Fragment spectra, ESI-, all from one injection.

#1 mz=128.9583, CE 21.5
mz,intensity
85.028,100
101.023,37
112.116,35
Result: Likely inorganic or metal-containing ion. A better scan would help confirm this. The spectrum may be mixed. tR 1626 s.

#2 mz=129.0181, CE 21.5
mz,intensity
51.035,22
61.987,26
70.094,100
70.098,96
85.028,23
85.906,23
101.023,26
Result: Likely inorganic or metal-containing ion. A better scan would help confirm this. The spectrum may be mixed. tR 1626 s.

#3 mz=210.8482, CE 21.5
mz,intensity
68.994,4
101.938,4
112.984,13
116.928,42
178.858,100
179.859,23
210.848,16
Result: Likely inorganic or metal-containing ion. The spectrum may be mixed. tR 1629 s.

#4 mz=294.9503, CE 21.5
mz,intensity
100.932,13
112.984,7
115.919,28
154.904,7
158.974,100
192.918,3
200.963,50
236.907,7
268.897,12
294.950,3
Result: Likely inorganic or metal-containing ion. tR 1630 s.

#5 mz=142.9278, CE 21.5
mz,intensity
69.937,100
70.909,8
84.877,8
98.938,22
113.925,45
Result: Likely inorganic or metal-containing ion. A better scan would help confirm this. The spectrum may be mixed. tR 1630 s.

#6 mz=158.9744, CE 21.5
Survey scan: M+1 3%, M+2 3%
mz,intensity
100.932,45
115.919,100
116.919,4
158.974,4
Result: Likely inorganic or metal-containing ion. tR 1631 s.

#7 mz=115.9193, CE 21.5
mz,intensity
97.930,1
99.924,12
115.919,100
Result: Likely inorganic or metal-containing ion. A better scan would help confirm this. tR 1631 s.

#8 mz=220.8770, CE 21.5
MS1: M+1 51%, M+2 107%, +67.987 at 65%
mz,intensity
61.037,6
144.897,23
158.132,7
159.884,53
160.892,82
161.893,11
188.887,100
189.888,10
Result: Likely inorganic or metal-containing ion. tR 1631 s.

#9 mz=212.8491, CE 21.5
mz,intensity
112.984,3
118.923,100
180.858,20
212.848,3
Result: Likely inorganic or metal-containing ion. The spectrum may be mixed. tR 1631 s.

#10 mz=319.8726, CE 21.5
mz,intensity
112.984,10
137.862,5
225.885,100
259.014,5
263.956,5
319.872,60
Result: Likely inorganic or metal-containing ion. tR 1631 s.

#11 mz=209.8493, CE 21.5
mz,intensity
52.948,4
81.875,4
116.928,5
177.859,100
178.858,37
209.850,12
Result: Likely inorganic or metal-containing ion. A better scan would help confirm this. tR 1632 s.

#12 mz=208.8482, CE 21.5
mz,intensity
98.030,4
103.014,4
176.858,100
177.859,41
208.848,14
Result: Likely inorganic or metal-containing ion. tR 1632 s.

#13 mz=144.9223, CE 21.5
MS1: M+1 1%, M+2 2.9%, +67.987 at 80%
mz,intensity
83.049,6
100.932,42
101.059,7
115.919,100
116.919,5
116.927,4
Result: Likely inorganic or metal-containing ion. tR 1632 s.

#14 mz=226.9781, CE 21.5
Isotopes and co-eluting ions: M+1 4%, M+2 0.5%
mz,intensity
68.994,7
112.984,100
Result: Likely inorganic or metal-containing ion. A better scan would help confirm this. tR 1633 s.

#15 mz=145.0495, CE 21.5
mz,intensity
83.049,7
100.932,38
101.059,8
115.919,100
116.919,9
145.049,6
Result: Likely inorganic or metal-containing ion. The spectrum may be mixed. tR 1633 s.

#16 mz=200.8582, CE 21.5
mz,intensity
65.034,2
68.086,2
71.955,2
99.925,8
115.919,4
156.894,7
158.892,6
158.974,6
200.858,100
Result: Likely inorganic or metal-containing ion. tR 1633 s.

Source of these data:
Species: Solanum lycopersicum
Instrument: Thermo Q Exactive Plus Orbitrap
Study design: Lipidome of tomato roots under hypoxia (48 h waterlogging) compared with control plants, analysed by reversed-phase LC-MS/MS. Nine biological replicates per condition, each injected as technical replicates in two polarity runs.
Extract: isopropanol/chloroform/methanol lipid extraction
Treatment: hypoxia (48 h waterlogging)
Material: roots
Strain: Moneymaker
Method: C30 reversed phase, negative mode
Study: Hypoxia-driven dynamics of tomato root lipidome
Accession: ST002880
